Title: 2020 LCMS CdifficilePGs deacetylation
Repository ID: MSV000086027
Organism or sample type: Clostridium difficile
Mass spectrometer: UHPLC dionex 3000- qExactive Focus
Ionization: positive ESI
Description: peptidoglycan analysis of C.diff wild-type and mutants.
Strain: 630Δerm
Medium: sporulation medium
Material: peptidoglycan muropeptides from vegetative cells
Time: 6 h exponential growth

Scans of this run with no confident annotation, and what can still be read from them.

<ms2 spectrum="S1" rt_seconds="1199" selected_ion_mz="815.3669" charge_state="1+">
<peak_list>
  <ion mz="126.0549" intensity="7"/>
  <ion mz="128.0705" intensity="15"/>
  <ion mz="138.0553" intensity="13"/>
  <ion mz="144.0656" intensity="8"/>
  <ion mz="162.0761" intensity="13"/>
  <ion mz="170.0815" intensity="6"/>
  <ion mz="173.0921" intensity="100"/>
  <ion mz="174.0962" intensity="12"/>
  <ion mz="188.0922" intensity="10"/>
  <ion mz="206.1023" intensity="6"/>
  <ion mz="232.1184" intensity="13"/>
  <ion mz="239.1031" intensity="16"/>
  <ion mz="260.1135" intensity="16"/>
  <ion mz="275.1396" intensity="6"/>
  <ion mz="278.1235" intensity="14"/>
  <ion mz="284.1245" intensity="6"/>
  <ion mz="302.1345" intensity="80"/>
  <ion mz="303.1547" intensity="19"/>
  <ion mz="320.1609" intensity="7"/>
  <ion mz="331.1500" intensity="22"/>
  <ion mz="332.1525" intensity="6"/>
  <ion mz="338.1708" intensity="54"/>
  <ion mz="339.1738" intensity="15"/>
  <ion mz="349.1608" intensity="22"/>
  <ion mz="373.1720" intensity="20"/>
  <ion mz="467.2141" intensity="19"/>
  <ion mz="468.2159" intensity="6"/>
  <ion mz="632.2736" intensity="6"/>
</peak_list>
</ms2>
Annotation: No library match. No formula scored well. Low-mass fragments fit 173.0921 C7H13N2O3+, 170.0815 C8H12NO3+, 144.0656 C6H10NO3+, 138.0553 C7H8NO2+.

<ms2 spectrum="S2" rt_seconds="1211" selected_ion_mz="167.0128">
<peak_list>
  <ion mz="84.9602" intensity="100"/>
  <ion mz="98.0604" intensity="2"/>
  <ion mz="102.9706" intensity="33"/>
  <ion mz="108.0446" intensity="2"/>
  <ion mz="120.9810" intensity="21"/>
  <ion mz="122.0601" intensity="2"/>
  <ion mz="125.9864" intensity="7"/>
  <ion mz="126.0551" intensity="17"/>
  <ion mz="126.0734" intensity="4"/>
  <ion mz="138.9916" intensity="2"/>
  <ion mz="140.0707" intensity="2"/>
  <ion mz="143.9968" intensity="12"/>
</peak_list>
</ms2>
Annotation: Probably not a sample metabolite as such: calcium adduct ion, CaC5H7N2O2+.

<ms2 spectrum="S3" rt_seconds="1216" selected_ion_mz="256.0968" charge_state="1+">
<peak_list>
  <ion mz="182.0966" intensity="51" label="C13H12N+ loss of C2H2O3"/>
  <ion mz="183.0995" intensity="8"/>
  <ion mz="192.0658" intensity="7" label="C10H10NO3+ loss of C5H4"/>
  <ion mz="192.9616" intensity="2"/>
  <ion mz="210.0912" intensity="41" label="C14H12NO+ loss of CH2O2"/>
  <ion mz="211.0945" intensity="7"/>
  <ion mz="212.0915" intensity="9"/>
  <ion mz="228.1018" intensity="100" label="C14H14NO2+ loss of CO"/>
  <ion mz="229.1055" intensity="24"/>
  <ion mz="230.1049" intensity="2"/>
  <ion mz="234.9514" intensity="2"/>
</peak_list>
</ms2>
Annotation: Tentative composition C15H14NO3+.

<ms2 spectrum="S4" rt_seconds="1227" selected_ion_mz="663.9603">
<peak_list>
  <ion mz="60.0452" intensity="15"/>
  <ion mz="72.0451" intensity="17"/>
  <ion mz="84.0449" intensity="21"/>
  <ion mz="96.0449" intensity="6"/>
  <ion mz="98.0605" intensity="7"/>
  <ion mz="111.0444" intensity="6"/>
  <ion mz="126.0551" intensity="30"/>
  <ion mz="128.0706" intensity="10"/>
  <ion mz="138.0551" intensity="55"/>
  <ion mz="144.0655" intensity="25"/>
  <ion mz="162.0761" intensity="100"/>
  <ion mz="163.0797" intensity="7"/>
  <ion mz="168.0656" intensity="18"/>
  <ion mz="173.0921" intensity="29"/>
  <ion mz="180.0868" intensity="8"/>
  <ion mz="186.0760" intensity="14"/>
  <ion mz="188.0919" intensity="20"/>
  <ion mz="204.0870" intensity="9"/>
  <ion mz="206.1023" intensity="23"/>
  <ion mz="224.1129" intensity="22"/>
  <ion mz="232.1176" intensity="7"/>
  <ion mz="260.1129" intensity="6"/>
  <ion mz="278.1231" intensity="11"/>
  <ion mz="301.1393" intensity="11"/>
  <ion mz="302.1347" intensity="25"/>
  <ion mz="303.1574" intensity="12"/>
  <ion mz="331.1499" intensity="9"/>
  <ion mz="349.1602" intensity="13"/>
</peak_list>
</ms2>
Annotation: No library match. No formula scored well. Low-mass fragments fit 173.0921 C7H13N2O3+, 144.0655 C6H10NO3+, 138.0551 C7H8NO2+, 126.0551 C6H8NO2+, 111.0444 C6H7O2+, 98.0605 C5H8NO+, 96.0449 C5H6NO+, 84.0449 C4H6NO+, 72.0451 C3H6NO+, 60.0452 C2H6NO+.

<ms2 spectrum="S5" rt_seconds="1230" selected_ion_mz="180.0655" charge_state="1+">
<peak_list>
  <ion mz="56.9656" intensity="10"/>
  <ion mz="80.0499" intensity="2"/>
  <ion mz="97.9917" intensity="12"/>
  <ion mz="105.0339" intensity="24" label="C7H5O+ loss of C2H5NO2"/>
  <ion mz="106.0372" intensity="3"/>
  <ion mz="106.0655" intensity="8" label="C7H8N+ loss of C2H2O3"/>
  <ion mz="108.0447" intensity="74" label="C6H6NO+ loss of C3H4O2"/>
  <ion mz="109.0480" intensity="6"/>
  <ion mz="116.0021" intensity="2"/>
  <ion mz="134.0602" intensity="30" label="C8H8NO+ loss of CH2O2"/>
  <ion mz="134.0963" intensity="3"/>
  <ion mz="135.0639" intensity="4"/>
  <ion mz="136.0760" intensity="5" label="C8H10NO+ loss of CO2"/>
  <ion mz="152.0706" intensity="100" label="C8H10NO2+ loss of CO"/>
  <ion mz="153.0743" intensity="11"/>
  <ion mz="154.0862" intensity="4"/>
  <ion mz="162.0914" intensity="5"/>
  <ion mz="180.0655" intensity="48" label="precursor"/>
</peak_list>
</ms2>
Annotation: Likely formula C9H9NO3 ([M+H]+, ion C9H10NO3+).

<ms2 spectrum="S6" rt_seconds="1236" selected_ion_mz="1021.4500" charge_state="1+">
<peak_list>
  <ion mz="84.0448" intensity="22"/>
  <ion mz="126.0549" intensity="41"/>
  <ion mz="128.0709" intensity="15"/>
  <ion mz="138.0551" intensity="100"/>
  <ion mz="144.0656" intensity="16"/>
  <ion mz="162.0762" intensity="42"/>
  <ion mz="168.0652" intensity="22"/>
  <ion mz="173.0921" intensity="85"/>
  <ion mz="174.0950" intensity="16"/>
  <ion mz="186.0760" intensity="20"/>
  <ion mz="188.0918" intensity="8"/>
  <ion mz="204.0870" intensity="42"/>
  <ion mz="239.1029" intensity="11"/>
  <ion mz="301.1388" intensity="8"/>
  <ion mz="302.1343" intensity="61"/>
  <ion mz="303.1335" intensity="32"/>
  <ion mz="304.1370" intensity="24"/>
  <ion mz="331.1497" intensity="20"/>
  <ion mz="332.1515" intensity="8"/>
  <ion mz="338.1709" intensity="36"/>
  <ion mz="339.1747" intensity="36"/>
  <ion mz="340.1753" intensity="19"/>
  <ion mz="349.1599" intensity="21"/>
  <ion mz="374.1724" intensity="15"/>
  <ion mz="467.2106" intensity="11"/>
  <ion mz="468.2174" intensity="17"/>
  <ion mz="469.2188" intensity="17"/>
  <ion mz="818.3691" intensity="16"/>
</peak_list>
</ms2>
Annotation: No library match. No formula scored well. Low-mass fragments fit 173.0921 C7H13N2O3+, 144.0656 C6H10NO3+, 138.0551 C7H8NO2+, 128.0709 C6H10NO2+, 84.0448 C4H6NO+.

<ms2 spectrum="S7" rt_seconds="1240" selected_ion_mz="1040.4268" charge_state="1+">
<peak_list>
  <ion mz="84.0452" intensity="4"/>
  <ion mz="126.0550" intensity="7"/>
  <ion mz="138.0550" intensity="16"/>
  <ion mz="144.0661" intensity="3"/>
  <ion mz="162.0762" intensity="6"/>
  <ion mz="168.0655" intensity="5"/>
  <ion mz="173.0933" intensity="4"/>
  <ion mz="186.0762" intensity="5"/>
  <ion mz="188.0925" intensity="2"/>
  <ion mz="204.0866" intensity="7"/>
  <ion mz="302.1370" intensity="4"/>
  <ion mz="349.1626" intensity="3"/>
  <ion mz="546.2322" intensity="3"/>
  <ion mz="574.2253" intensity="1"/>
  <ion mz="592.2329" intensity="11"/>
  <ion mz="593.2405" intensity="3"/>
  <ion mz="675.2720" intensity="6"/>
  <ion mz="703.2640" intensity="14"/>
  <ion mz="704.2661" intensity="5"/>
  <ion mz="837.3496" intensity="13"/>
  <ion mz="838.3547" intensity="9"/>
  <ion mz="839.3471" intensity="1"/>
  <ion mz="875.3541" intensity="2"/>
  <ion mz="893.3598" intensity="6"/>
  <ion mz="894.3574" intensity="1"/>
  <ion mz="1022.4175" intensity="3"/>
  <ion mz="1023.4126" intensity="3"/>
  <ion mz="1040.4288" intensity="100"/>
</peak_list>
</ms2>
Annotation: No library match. No formula scored well. Low-mass fragments fit 144.0661 C6H10NO3+, 138.0550 C7H8NO2+, 84.0452 C4H6NO+.

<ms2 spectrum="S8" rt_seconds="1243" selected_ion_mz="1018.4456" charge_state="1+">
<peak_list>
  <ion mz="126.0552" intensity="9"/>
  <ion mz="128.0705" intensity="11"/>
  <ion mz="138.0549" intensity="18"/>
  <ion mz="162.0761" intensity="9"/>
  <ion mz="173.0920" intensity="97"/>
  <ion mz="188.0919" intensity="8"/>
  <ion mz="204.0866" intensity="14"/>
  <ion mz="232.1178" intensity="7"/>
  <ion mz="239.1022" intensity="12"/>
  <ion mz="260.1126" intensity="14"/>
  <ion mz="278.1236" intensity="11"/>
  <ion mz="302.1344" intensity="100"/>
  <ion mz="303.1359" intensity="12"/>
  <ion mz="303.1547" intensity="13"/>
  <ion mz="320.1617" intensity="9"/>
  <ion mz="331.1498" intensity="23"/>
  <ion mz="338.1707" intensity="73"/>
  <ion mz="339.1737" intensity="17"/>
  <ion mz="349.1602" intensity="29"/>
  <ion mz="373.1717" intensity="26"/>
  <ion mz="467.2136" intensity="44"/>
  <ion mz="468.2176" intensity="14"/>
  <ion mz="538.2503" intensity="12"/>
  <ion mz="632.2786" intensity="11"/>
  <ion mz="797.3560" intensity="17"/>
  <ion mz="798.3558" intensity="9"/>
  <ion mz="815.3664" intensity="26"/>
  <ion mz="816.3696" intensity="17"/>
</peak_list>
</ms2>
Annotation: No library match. No formula scored well. Low-mass fragments fit 173.0920 C7H13N2O3+, 126.0552 C6H8NO2+.
